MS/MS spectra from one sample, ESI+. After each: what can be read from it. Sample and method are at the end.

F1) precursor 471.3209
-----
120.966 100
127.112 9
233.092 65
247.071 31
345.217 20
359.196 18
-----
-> Ion C24H49NaO5P+, likely [M+Na]+ of C24H49O5P; structure open. Class: Organic phosphoric acids and derivatives. Estimated probability 0.95. It comes off at 1291 s.
Assigned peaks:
  359.196 C16H33NaO5P+
  345.217 C16H35NaO4P+
  247.071 C8H17NaO5P+
  233.092 C8H19NaO4P+
  127.112 C8H15O+
Possible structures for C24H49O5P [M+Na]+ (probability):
  0.43 bis(2-ethylhexyl) (2-ethyl-6-oxohexyl) phosphate, CCCCC(CC)COP(=O)(OCC(CC)CCCC)OCC(CC)CCCC=O
  0.03 CCCCC(CC)COP(=O)(OCC(CC)CCCC)OCC(CC)CCC(C)=O (in silico)
  0.54 none of these

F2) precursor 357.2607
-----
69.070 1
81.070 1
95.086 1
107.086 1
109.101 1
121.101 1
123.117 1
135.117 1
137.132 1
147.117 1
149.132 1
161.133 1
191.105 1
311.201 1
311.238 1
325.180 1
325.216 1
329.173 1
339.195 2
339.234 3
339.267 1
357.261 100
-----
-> Ion formula probably C18H38NaO5+. Another ion of the same compound would help confirm this. Estimated probability 0.51. It comes off at 1168 s.
Assigned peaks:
  357.261 precursor
  161.133 C12H17+
  149.132 C11H17+
  147.117 C11H15+
  137.132 C10H17+
  135.117 C10H15+
  123.117 C9H15+
  121.101 C9H13+
  109.101 C8H13+
  107.086 C8H11+
  95.086 C7H11+
  81.070 C6H9+
  69.070 C5H9+

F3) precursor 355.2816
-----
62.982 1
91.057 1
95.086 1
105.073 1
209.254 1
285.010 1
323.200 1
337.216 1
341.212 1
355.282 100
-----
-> Ion formula probably C19H40NaO4+. Another ion of the same compound would help confirm this. It comes off at 1224 s.

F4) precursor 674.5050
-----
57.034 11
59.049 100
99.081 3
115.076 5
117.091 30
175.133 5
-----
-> [M+NH4]+ of C33H68O12, probably PPG (11), CC(O)COC(C)COC(C)COC(C)COC(C)COC(C)COC(C)COC(C)COC(C)COC(C)COC(C)CO. Class: Organooxygen compounds. Estimated probability 0.85. It comes off at 1130 s.
Assigned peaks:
  175.133 C9H19O3+
  117.091 C6H13O2+
  115.076 C6H11O2+
  59.049 C3H7O+
  57.034 C3H5O+
Possible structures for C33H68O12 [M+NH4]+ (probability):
  0.85 PPG (11), CC(O)COC(C)COC(C)COC(C)COC(C)COC(C)COC(C)COC(C)COC(C)COC(C)COC(C)CO
  0.15 none of these

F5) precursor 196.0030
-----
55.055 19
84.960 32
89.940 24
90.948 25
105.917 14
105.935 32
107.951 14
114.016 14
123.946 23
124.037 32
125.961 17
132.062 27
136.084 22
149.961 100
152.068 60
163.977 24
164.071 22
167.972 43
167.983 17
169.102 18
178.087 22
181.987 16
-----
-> Likely iron adduct ion: FeC4H12O5+. Estimated probability 0.97. It comes off at 1581 s.

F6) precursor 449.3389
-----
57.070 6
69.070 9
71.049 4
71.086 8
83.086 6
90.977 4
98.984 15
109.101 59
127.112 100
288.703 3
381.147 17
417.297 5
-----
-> Ion formula probably C24H50O5P+. Estimated probability 0.54. It comes off at 1277 s.
Assigned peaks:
  127.112 C8H15O+
  109.101 C8H13+
  98.984 H4O4P+
  83.086 C6H11+
  71.086 C5H11+
  71.049 C4H7O+
  69.070 C5H9+
  57.070 C4H9+

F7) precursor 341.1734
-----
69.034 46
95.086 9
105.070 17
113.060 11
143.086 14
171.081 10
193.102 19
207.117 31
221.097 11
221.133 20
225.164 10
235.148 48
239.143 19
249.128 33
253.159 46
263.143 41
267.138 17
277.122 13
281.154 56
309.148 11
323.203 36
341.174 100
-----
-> Tentative formulas, best first: C21H25O4+ (score 0.77, explains 94%). If C21H25O4+: fragment formulas: 309.148 C20H21O3+, 281.154 C19H21O2+, 277.122 C19H17O2+, 267.138 C18H19O2+, 263.143 C19H19O+, 253.159 C18H21O+, 249.128 C18H17O+, 239.143 C17H19O+, 235.148 C18H19+, 225.164 C17H21+, 221.133 C17H17+, 221.097 C16H13O+, 207.117 C16H15+, 193.102 C15H13+, 171.081 C12H11O+, 143.086 C11H11+, 113.060 C6H9O2+, 105.070 C8H9+, 95.086 C7H11+, 69.034 C4H5O+. Neutral losses: CH4O to 309.148, C2H4O2 to 281.154. It comes off at 1145 s.

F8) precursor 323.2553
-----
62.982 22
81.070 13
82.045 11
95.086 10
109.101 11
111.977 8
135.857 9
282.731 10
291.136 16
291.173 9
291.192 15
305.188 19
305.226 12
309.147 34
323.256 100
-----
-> Low-mass fragments fit 109.101 C8H13+, 95.086 C7H11+, 81.070 C6H9+. It comes off at 1215 s.

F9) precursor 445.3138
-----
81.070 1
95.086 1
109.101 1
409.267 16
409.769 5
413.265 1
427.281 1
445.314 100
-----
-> Ion formula probably C22H46NaO7+. Another ion of the same compound would help confirm this. It comes off at 1170 s.

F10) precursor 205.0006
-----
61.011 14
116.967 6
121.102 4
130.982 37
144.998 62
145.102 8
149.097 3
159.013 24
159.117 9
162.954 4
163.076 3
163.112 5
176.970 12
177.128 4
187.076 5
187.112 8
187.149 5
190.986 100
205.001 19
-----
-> Neutral losses: C2H4 to 176.970. It comes off at 1596 s.

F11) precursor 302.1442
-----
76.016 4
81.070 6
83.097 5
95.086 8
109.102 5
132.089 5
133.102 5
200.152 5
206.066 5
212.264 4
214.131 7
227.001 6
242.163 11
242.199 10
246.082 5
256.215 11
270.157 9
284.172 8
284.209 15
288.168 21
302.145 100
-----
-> Ion formula probably C16H22NaO4+. The selected precursor is its M+1 isotope peak. It comes off at 1150 s.

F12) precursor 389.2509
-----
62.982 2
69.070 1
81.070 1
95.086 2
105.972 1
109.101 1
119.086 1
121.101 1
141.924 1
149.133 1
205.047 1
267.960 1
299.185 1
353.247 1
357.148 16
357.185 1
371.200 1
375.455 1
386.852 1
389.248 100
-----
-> Low-mass fragments fit 149.133 C11H17+, 121.101 C9H13+, 119.086 C9H11+, 109.101 C8H13+, 95.086 C7H11+. It comes off at 1205 s.

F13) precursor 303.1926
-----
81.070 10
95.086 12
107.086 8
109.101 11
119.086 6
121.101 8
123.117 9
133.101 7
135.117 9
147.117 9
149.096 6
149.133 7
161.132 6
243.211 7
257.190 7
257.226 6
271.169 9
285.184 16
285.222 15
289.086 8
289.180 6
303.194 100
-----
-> Low-mass fragments fit 161.132 C12H17+, 149.133 C11H17+, 147.117 C11H15+, 135.117 C10H15+, 133.101 C10H13+, 123.117 C9H15+, 121.101 C9H13+, 119.086 C9H11+, 109.101 C8H13+, 107.086 C8H11+, 95.086 C7H11+, 81.070 C6H9+. It comes off at 1161 s.

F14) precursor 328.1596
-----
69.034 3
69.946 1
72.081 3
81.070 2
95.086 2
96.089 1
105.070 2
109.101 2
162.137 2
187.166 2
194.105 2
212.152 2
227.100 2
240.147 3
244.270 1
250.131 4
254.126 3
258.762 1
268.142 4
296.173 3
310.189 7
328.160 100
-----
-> Ion formula probably C18H24NaO4+. The selected precursor is its M+1 isotope peak. It comes off at 1141 s.

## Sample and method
Acquired on: Q Exactive HF
Study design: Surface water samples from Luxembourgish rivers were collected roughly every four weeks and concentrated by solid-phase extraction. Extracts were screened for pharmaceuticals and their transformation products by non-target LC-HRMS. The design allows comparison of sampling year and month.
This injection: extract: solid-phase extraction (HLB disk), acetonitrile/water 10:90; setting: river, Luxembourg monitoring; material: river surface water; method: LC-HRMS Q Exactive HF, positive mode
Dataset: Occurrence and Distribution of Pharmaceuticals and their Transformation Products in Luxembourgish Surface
